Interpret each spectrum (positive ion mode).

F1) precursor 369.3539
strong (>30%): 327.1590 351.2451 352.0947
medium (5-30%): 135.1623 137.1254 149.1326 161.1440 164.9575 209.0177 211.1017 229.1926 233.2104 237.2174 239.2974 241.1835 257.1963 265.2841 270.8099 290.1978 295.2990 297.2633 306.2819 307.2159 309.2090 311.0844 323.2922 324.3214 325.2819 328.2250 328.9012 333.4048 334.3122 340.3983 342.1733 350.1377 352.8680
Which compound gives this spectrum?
Composition C27H45+; not identified further. This scan alone may not settle the call. Much of the strong signal is not assigned to this ion. Retention 12 s.

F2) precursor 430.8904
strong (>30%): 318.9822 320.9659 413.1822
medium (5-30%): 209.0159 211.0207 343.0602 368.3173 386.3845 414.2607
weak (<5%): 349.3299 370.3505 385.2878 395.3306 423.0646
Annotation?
Reads as inorganic or metal-containing ion. This scan alone may not settle the call. (p = 0.77). Retention 15 s.

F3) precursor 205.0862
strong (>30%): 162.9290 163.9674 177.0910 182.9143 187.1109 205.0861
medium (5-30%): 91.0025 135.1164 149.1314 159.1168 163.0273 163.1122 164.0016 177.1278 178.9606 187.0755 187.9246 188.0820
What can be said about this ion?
Ion formula probably C12H13O3+. This spectrum alone may not be enough to confirm it. Retention 32 s.

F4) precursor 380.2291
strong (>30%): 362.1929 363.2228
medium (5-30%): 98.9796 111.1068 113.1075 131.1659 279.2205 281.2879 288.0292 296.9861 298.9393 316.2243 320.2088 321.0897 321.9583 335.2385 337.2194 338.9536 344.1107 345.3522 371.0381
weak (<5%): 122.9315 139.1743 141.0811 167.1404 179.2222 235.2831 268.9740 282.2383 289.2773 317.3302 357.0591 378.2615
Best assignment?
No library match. Formula: undetermined. Mass differences fit C2H4O2 to 320.2088. By mass alone: 113.1075 C6H13N2+. Retention 45 s.

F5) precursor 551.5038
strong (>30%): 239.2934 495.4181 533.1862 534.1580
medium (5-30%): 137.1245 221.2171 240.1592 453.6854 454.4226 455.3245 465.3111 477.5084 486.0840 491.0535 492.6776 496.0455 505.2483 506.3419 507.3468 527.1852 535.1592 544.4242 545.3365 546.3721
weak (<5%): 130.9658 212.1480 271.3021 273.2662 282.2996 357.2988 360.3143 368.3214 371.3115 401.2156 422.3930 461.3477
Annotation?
Composition C35H67O4+; not identified further. This scan alone may not settle the call. Retention 48 s.

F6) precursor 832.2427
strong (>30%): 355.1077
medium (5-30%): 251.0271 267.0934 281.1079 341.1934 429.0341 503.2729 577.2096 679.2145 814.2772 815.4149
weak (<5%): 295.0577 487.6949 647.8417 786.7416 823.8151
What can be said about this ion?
Reads as siloxane background ion. This scan alone may not settle the call. (p = 0.90). Retention 53 s.

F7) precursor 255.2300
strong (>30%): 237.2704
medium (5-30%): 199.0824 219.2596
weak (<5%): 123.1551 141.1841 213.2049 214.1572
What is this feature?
Ion formula probably C16H31O2+. This scan alone may not settle the call. Much of the strong signal is not assigned to this ion. Retention 59 s.

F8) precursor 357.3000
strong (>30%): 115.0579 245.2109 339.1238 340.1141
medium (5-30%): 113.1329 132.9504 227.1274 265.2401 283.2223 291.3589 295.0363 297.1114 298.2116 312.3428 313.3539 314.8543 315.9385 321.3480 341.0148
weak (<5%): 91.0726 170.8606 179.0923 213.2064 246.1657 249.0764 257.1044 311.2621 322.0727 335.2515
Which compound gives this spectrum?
Ion formula probably C21H41O4+. Much of the strong signal is not assigned to this ion. Retention 63 s.

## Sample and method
Organism or sample type: Mus musculus; MERS coronavirus
Acquired on: LTQ Orbitrap Velos
Sample metadata: strain: C57BL/6J-hDPP4; method: lipidomics LC-MS/MS positive mode, LTQ Orbitrap Velos, HSS T3; dose: 5x10^4 pfu; material: lung; treatment: icMERS-CoV MA1 infection, 5x10^4 pfu; time: day 2
Study: Mouse lung lipidome response to an icMERS coronavirus MM001
Tags: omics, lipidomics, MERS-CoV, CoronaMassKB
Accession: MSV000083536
